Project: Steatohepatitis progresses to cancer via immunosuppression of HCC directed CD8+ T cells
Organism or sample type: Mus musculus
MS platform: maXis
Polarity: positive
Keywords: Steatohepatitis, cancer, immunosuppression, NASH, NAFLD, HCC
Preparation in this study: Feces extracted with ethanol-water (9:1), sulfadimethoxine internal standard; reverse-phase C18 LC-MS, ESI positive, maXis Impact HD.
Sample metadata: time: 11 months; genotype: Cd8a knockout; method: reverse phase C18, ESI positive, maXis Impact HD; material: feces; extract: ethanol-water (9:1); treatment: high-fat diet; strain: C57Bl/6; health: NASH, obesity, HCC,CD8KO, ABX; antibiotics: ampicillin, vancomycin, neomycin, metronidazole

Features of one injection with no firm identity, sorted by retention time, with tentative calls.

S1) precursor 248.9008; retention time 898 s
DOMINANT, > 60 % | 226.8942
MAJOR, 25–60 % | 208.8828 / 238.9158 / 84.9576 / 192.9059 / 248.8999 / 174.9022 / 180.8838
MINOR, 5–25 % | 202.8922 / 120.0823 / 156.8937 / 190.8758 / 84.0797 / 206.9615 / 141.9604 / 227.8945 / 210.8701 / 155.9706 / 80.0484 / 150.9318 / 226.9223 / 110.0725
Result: Mass differences fit C2H2O3 to 174.9022. No formula scored well. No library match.

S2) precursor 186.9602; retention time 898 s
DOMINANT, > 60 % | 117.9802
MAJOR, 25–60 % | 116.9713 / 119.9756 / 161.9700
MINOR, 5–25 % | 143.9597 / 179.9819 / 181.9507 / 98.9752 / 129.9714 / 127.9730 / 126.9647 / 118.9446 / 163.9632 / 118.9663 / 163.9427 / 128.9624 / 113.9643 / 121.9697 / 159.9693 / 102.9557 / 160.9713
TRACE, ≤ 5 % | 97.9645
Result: Likely inorganic or metal-containing ion.

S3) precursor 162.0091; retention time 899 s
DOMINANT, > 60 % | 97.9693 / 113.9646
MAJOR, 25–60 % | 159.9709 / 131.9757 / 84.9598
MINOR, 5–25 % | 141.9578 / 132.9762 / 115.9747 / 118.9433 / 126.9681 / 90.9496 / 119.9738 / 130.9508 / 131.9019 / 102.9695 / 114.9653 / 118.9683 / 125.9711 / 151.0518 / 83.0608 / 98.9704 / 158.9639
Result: Likely inorganic or metal-containing ion. A better scan would help confirm this.

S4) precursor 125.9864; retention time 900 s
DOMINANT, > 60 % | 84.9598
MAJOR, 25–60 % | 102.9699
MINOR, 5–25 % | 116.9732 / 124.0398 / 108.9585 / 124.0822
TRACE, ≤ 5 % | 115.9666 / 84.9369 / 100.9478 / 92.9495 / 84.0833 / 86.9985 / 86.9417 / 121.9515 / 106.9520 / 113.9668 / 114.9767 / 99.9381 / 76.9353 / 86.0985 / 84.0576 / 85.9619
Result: Likely inorganic or metal-containing ion.

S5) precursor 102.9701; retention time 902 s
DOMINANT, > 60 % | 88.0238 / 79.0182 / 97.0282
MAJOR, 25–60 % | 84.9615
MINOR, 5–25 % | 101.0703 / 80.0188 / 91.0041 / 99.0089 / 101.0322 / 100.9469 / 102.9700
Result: No formula scored well. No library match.
